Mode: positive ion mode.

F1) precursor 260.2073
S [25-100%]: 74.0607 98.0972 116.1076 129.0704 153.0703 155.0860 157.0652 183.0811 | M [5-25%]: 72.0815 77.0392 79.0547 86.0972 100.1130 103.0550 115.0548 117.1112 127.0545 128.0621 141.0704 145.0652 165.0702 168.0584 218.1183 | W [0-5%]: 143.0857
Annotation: Formula: undetermined. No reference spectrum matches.

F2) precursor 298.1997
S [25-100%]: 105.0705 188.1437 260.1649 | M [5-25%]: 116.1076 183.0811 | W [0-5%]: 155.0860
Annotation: Low-mass fragments fit 116.1076 C6H14NO+. Formula: undetermined. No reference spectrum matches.

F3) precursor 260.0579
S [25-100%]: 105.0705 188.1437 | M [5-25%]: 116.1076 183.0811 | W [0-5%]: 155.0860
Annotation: Low-mass fragments fit 105.0705 C8H9+. Formula: undetermined. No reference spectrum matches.

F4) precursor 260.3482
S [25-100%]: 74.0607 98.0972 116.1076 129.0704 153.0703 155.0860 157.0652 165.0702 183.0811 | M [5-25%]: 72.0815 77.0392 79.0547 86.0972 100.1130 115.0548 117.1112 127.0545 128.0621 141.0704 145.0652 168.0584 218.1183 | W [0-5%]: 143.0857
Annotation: Formula: undetermined. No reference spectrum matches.

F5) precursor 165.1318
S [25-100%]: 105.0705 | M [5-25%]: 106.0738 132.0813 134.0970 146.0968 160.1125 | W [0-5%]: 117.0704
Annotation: Formula: undetermined. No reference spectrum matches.

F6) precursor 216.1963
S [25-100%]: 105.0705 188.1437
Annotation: Best ion formula, uncertain: C12H26NO2+. Much of the strong signal is not assigned to this ion.

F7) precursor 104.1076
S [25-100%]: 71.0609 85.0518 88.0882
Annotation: Best ion formula, uncertain: C5H14NO+. Much of the strong signal is not assigned to this ion.

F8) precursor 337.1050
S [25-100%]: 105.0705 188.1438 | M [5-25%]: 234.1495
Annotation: Tentative formulas, best first: C16H21N2O2S2+ (score 0.52, explains 96%). If right, neutral C16H20N2O2S2, [M+H]+. If C16H21N2O2S2+: peaks explained: 234.1495 C14H20NO2+, 188.1438 C13H18N+, 105.0705 C8H9+. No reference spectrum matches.

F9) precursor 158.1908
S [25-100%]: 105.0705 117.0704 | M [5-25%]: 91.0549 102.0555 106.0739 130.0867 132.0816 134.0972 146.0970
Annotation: Best ion formula, uncertain: C10H24N+. Much of the strong signal is not assigned to this ion.

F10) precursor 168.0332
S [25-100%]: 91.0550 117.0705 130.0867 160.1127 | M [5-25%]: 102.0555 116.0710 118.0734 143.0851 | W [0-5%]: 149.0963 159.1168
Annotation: Low-mass fragments fit 117.0705 C9H9+, 102.0555 C4H8NO2+, 91.0550 C7H7+. Formula: undetermined. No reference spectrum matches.

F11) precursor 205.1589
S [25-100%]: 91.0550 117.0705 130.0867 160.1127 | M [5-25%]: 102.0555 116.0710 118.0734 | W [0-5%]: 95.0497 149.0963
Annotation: Best ion formula, uncertain: C14H21O+. Much of the strong signal is not assigned to this ion.

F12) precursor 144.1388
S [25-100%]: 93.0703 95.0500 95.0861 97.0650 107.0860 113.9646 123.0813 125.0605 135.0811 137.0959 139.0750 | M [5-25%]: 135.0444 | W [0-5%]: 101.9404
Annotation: Composition C8H18NO+; not identified further. Much of the strong signal is not assigned to this ion.

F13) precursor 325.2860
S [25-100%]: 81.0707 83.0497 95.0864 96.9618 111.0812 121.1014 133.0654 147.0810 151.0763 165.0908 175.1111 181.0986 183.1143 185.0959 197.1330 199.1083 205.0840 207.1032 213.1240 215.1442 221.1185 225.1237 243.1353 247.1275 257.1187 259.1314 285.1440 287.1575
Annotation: Low-mass fragments fit 121.1014 C9H13+, 111.0812 C7H11O+, 95.0864 C7H11+, 83.0497 C5H7O+, 81.0707 C6H9+. Formula: undetermined. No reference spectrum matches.

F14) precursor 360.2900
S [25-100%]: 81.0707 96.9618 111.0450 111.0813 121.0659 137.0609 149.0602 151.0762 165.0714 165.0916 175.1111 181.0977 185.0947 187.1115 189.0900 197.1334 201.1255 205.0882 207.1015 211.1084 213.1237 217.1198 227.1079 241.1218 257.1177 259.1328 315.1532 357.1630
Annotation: Best ion formula, uncertain: C23H38NO2+. Much of the strong signal is not assigned to this ion.

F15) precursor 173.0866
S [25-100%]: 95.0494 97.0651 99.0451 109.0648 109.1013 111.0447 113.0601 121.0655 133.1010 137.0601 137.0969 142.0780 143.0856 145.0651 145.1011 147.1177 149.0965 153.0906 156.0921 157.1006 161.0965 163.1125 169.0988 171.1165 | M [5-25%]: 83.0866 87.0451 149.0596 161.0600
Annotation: Low-mass fragments fit 109.1013 C8H13+, 83.0866 C6H11+. Formula: undetermined. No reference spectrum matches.

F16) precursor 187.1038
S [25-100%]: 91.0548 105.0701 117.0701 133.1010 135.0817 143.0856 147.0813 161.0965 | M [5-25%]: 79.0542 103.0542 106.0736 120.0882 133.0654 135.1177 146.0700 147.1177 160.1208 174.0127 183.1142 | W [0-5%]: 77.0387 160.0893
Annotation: Formula: undetermined. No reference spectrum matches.

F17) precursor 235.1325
S [25-100%]: 83.0866 [C6H11+] 87.0451 [C4H7O2+] 95.0494 [C6H7O+] 100.1126 111.0447 [C6H7O2+] 113.0601 [C6H9O2+] 115.0548 [C9H7+] 125.0971 [C8H13O+] 137.0601 [C8H9O2+ loss of C6H10O] 149.0596 [C9H9O2+ loss of C5H10O] 151.0743 165.0870 167.0853 [C13H11+ loss of CH8O3] 175.0769 [C11H11O2+ loss of C3H8O] 177.0905 189.0928 [C12H13O2+ loss of C2H6O] 202.0901 203.1048 213.0855 217.0914 217.1199 227.1080 229.1185 | M [5-25%]: 69.0352 103.0542 [C8H7+] 108.0541 127.0762 [C7H11O2+] 226.0959
Annotation: Best ion formula, uncertain: C14H19O3+. Confidence 0.68.
Possible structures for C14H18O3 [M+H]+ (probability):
  Stiripentol, CC(C)(C)C(O)C=Cc1ccc2c(c1)OCO2, p=0.30
  something else, p=0.70

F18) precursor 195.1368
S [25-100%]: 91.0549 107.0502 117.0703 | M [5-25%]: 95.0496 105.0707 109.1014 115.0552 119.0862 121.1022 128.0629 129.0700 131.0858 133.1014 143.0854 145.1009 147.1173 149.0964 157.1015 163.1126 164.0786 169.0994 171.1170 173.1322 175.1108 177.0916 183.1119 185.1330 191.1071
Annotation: Low-mass fragments fit 147.1173 C11H15+, 133.1014 C10H13+, 121.1022 C9H13+, 119.0862 C9H11+, 109.1014 C8H13+, 105.0707 C8H9+, 91.0549 C7H7+. Formula: undetermined. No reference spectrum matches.

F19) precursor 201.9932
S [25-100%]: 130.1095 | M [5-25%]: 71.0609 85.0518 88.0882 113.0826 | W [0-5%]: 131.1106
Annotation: Formula: undetermined. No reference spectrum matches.
